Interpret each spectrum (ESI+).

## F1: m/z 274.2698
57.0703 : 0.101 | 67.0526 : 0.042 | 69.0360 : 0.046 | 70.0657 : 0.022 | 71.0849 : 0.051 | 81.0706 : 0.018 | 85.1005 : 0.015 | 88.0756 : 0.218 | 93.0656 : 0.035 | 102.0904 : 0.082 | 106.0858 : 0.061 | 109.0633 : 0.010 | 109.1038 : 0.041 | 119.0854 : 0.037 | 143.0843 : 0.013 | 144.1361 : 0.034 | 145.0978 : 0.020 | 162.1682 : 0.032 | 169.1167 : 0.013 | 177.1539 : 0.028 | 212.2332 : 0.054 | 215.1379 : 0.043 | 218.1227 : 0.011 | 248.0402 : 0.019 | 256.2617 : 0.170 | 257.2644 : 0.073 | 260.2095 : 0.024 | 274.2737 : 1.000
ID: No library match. Formula: undetermined. Low-mass fragments fit 71.0849 C5H11+, 70.0657 C4H8N+, 57.0703 C4H9+. Eluted at 123 s.

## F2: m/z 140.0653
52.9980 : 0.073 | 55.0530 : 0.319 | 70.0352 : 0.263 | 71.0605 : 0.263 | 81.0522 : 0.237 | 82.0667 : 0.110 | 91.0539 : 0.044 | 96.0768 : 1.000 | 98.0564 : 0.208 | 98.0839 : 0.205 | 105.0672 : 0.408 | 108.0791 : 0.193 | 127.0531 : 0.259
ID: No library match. Formula: undetermined. Losses from the precursor: CO2 to 96.0768. Low-mass fragments fit 71.0605 C3H7N2+, 55.0530 C4H7+. Eluted at 125 s.

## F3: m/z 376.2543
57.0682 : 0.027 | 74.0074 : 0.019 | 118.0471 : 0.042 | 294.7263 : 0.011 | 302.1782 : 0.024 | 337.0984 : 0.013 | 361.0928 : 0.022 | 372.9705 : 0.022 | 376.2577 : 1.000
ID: Best ion formula, uncertain: C21H34N3O3+. A better scan would help confirm this. Eluted at 127 s.

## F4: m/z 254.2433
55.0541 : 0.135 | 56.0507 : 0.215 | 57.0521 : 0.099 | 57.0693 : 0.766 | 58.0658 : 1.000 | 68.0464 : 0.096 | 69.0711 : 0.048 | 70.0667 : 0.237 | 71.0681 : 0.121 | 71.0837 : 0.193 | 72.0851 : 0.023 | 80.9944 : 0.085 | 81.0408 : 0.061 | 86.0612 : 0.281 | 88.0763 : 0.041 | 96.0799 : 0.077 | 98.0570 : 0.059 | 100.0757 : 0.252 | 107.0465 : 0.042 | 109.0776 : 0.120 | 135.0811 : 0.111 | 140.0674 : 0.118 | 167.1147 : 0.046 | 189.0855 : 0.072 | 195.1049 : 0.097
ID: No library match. Formula: undetermined. Eluted at 121 s.

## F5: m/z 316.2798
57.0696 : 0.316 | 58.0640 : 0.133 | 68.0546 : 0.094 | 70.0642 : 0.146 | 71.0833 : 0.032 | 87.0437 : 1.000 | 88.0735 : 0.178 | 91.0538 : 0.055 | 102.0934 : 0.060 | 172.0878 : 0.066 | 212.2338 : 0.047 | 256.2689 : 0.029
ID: Best ion formula, uncertain: C18H38NO3+. A better scan would help confirm this. Confidence 0.90. Eluted at 128 s.
Peak formulas, by exact mass: 57.0696 C4H9+; 58.0640 C3H8N+; 70.0642 C4H8N+; 87.0437 C4H7O2+; 91.0538 C7H7+

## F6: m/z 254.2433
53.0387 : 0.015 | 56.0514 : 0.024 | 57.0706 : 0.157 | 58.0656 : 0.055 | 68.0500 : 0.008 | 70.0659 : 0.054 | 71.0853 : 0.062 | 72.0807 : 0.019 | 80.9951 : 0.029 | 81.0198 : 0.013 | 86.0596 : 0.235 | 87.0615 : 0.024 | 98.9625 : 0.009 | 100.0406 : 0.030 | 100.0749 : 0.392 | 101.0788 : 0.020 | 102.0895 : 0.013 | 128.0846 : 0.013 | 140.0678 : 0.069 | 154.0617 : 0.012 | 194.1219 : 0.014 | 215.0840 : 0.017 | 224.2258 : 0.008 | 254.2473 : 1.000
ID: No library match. Formula: undetermined. Eluted at 121 s.

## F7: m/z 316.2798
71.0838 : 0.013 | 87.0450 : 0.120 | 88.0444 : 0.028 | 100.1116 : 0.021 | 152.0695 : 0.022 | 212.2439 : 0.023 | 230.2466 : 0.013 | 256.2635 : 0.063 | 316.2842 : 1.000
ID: Best ion formula, uncertain: C18H38NO3+. Confidence 0.74. Eluted at 128 s.
Peak formulas, by exact mass: 71.0838 C5H11+; 87.0450 C4H7O2+; 100.1116 C6H14N+; 230.2466 C14H32NO+ loss of C4H6O2; 256.2635 C16H34NO+ loss of C2H4O2; 316.2842 precursor

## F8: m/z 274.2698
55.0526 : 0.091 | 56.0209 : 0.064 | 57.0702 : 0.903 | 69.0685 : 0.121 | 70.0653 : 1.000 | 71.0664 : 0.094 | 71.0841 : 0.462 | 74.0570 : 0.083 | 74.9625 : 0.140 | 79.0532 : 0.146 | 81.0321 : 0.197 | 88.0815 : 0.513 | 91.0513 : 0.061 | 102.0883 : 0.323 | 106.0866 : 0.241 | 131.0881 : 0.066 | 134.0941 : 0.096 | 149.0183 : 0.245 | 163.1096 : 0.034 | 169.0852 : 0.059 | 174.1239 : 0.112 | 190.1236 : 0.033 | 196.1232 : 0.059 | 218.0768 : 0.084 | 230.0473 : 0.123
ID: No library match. Formula: undetermined. Low-mass fragments fit 71.0841 C5H11+, 70.0653 C4H8N+, 69.0685 C5H9+, 57.0702 C4H9+, 55.0526 C4H7+. Often a marker: 70.0653 (proline immonium); isomers are possible. Eluted at 123 s.

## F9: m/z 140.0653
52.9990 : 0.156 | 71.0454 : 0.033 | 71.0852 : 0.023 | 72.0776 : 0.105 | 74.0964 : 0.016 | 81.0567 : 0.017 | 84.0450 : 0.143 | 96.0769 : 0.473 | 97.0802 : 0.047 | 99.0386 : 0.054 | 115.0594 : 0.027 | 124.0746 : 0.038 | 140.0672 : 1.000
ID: Best ion formula, uncertain: C5H11NNaO2+. Confidence 0.72. Eluted at 125 s.
Peak formulas, by exact mass: 52.9990 CH2NaO+ loss of C4H9NO; 71.0852 C5H11+ loss of NNaO2; 84.0450 C4H6NO+ loss of CH5NaO; 96.0769 C4H11NNa+ loss of CO2; 140.0672 precursor

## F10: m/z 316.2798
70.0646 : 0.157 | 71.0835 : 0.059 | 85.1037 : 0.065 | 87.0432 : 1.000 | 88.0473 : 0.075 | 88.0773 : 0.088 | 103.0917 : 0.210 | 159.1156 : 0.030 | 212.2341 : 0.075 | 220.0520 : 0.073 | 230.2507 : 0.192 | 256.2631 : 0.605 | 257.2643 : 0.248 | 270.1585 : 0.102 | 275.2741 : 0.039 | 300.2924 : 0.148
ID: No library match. Formula: undetermined. Low-mass fragments fit 87.0432 C4H7O2+, 70.0646 C4H8N+. Often a marker: 70.0646 (proline immonium); isomers are possible. Eluted at 128 s.

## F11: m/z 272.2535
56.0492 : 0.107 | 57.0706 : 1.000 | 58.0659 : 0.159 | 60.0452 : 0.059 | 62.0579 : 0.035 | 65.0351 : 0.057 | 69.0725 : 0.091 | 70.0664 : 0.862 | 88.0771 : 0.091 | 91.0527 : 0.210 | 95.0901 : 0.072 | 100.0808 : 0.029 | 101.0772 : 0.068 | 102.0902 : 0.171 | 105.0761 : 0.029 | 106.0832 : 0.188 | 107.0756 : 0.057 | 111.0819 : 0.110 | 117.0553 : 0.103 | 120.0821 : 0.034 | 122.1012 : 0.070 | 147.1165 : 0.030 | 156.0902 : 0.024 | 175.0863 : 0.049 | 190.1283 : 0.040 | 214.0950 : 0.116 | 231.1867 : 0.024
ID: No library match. Formula: undetermined. Low-mass fragments fit 70.0664 C4H8N+, 60.0452 C2H6NO+, 58.0659 C3H8N+, 57.0706 C4H9+, 56.0492 C3H6N+. Often a marker: 70.0664 (proline immonium); isomers are possible. Eluted at 123 s.

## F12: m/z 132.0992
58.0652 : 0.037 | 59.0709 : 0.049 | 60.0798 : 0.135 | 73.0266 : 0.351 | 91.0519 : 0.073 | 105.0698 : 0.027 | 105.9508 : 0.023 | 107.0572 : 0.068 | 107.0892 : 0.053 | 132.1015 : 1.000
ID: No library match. Formula: undetermined. Losses from the precursor: C3H9N to 73.0266. Low-mass fragments fit 73.0266 C3H5O2+, 60.0798 C3H10N+, 58.0652 C3H8N+. Eluted at 125 s.

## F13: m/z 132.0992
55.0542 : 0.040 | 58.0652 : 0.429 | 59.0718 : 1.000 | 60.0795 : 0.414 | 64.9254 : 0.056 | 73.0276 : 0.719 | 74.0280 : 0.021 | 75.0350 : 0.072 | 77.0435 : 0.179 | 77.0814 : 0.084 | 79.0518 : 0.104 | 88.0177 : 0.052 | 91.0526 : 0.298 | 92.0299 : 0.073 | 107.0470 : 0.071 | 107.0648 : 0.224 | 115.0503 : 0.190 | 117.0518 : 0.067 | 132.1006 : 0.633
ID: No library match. Formula: undetermined. Low-mass fragments fit 73.0276 C3H5O2+, 60.0795 C3H10N+, 58.0652 C3H8N+. Eluted at 125 s.

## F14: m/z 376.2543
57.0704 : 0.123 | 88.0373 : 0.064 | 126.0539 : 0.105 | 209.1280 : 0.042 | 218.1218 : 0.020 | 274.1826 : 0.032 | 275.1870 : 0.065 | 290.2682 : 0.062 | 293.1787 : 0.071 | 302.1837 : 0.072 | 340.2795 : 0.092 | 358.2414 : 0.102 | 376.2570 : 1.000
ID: C21H34N3O3+; most likely C21H33N3O3 as [M+H]+. No structure assigned. A better scan would help confirm this. Confidence 0.72. Eluted at 127 s.
Ranked candidates for C21H33N3O3 [M+H]+: CC(C)(C)C(=O)Nc1cc(NC(=O)C(C)(C)C)cc(NC(=O)C(C)(C)C)c1, p=0.19; something else, p=0.81
Peak formulas, by exact mass: 57.0704 C4H9+; 126.0539 C6H8NO2+; 209.1280 C11H17N2O2+; 302.1837 C17H24N3O2+ loss of C4H10O; 376.2570 precursor

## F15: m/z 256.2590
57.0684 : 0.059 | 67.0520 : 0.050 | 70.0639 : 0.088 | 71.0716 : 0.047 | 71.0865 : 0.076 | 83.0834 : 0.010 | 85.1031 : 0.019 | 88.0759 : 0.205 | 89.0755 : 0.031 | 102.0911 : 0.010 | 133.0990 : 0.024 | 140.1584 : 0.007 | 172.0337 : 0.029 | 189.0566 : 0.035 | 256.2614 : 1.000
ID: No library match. Formula: undetermined. Eluted at 127 s.

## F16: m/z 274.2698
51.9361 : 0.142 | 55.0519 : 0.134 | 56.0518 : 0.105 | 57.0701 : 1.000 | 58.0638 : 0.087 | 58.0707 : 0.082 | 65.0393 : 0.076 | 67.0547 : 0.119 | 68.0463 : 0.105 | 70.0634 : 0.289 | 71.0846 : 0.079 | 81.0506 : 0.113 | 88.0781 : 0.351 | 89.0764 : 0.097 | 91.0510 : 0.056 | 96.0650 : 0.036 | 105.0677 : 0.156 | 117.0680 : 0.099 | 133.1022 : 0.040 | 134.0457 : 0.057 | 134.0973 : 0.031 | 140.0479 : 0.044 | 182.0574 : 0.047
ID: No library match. Formula: undetermined. Low-mass fragments fit 71.0846 C5H11+, 70.0634 C4H8N+, 67.0547 C5H7+, 65.0393 C5H5+, 58.0638 C3H8N+, 57.0701 C4H9+. Often a marker: 70.0634 (proline immonium); isomers are possible. Eluted at 124 s.

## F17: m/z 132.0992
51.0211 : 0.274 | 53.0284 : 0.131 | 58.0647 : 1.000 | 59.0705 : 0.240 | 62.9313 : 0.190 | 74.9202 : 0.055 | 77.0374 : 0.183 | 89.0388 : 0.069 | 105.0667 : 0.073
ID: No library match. Formula: undetermined. Low-mass fragments fit 58.0647 C3H8N+. Eluted at 125 s.

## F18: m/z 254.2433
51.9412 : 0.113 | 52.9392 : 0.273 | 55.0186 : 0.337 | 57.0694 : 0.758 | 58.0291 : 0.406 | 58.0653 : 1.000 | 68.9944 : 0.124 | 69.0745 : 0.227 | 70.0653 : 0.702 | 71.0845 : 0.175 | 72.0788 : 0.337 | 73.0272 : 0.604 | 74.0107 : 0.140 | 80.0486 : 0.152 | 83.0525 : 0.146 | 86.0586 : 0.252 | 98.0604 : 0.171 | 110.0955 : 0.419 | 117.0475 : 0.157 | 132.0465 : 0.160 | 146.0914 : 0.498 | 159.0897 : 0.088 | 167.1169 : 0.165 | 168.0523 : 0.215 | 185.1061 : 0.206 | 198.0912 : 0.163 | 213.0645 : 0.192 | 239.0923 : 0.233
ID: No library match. Formula: undetermined. Eluted at 122 s.

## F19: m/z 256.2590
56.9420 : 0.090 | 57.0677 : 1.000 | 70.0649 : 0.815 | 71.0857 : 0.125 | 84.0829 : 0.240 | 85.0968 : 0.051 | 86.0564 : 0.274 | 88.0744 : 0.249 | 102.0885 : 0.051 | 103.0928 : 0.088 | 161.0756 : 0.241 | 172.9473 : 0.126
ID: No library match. Formula: undetermined. Eluted at 127 s.

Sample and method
Source: Antarctic bacteria
Instrument: Agilent QTOF
Preparation in this study: In situ ethyl acetate extraction of 7-day cultures at 15 °C, dried, resuspended in methanol; 1 µL on Zorbax C8 RRHD column, water/acetonitrile gradient, Agilent QTOF MS/MS at 20 eV.
Medium: CGA
Treatment: untreated control
Data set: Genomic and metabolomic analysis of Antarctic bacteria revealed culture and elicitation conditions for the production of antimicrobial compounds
Tags: Metabolome, Antarctic, Bacteria
